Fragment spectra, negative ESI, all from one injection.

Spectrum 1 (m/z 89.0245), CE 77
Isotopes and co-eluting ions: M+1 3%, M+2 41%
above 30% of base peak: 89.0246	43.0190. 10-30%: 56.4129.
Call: The ion is C3H5O3-. This scan alone may not settle the call. (p = 0.98). It comes off at 3.6 min.
Peak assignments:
- 43.0190 = C2H3O- (loss of CH2O2)
- 89.0246 = precursor

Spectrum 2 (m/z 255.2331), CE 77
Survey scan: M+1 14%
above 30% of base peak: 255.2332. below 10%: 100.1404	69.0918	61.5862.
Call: The ion is C16H31O2-. This scan alone may not settle the call. It comes off at 3.7 min.

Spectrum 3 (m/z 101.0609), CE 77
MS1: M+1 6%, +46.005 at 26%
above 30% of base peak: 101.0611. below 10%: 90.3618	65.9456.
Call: The ion is C5H9O2-. This scan alone may not settle the call. It comes off at 3.7 min.

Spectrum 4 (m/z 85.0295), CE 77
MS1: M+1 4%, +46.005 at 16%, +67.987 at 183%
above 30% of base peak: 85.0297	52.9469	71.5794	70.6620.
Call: The ion is C4H5O2-. This scan alone may not settle the call. Some main peaks are unassigned, so the spectrum may be mixed. It comes off at 3.6 min.

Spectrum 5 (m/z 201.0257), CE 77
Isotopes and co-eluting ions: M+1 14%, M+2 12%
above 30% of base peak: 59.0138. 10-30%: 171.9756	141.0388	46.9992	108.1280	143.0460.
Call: Formula: undetermined. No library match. It comes off at 3.7 min.

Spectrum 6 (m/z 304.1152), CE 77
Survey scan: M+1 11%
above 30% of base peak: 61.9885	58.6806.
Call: Ion formula probably C11H18N3O7-. This scan alone may not settle the call. (p = 0.82). It comes off at 3.7 min.

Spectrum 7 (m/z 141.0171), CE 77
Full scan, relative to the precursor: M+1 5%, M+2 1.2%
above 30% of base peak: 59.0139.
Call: Ion formula probably C4H6NaO4-. Another ion of the same compound would help confirm this. (p = 0.88). It comes off at 3.6 min.
Peak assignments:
- 59.0139 = C2H3O2- (loss of C2H3NaO2)

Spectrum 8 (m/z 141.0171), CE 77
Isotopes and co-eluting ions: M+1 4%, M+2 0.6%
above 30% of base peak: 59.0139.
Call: Probably not a sample metabolite as such: salt cluster ion, C4H6O4Na-. This scan alone may not settle the call. (p = 0.95). It comes off at 3.7 min.

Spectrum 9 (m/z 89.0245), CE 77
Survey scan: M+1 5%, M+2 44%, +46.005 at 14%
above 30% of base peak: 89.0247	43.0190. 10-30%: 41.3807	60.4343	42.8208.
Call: The ion is C3H5O3-. This scan alone may not settle the call. It comes off at 3.6 min.

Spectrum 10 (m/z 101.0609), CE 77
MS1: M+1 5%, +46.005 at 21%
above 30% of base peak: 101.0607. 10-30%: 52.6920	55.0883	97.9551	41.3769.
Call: Ion formula probably C5H9O2-. This scan alone may not settle the call. It comes off at 3.6 min.

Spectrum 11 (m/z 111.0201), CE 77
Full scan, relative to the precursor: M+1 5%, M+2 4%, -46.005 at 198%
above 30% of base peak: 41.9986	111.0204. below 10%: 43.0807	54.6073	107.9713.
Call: The ion is C4H3N2O2-. This scan alone may not settle the call. (p = 0.98). It comes off at 3.6 min.
Peak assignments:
- 41.9986 = CNO- (loss of C3H3NO)
- 111.0204 = precursor

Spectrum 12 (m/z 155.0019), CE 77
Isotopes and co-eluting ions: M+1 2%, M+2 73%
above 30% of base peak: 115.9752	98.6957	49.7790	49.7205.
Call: Ion formula probably C3H7O5S-. This scan alone may not settle the call. Some main peaks are unassigned, so the spectrum may be mixed. It comes off at 3.6 min.

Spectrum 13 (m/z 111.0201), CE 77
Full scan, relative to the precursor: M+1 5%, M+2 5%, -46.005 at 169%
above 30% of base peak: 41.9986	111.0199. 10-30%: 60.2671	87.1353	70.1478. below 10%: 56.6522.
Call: The ion is C4H3N2O2-. This scan alone may not settle the call. (p = 0.98). It comes off at 3.6 min.
Peak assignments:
- 41.9986 = CNO- (loss of C3H3NO)
- 111.0199 = precursor

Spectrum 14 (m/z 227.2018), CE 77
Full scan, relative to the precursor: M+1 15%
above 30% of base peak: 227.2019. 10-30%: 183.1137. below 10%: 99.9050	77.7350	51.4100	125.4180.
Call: The ion is C14H27O2-. This scan alone may not settle the call. It comes off at 3.6 min.

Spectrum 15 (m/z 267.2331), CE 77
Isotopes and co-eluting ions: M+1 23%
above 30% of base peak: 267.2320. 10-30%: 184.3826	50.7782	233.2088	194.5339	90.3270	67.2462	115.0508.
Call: The ion is C17H31O2-. This scan alone may not settle the call. Some main peaks are unassigned, so the spectrum may be mixed. It comes off at 3.6 min.

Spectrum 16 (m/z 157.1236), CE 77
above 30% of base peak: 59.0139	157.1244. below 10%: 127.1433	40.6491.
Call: Ion C9H17O2-, likely [M-H]- of C9H18O2; structure open. This scan alone may not settle the call. (p = 0.82) The spectrum may be mixed. It comes off at 3.6 min.
Peak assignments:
- 59.0139 = C2H3O2- (loss of C7H14)
- 157.1244 = precursor
Ranked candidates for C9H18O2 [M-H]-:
- 0.26 Heptyl acetate, CCCCCCCOC(C)=O
- 0.74 none of these

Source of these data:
Sample origin: Escherichia coli
Acquired on: Thermo Orbitrap Exploris 240
Preparation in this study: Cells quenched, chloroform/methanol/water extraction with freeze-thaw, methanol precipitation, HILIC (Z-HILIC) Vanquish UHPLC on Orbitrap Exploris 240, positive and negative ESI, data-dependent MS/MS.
Run details: strain: clinical isolate; time: 0 h; treatment: untreated growth control; material: bacterial cell pellet
Project: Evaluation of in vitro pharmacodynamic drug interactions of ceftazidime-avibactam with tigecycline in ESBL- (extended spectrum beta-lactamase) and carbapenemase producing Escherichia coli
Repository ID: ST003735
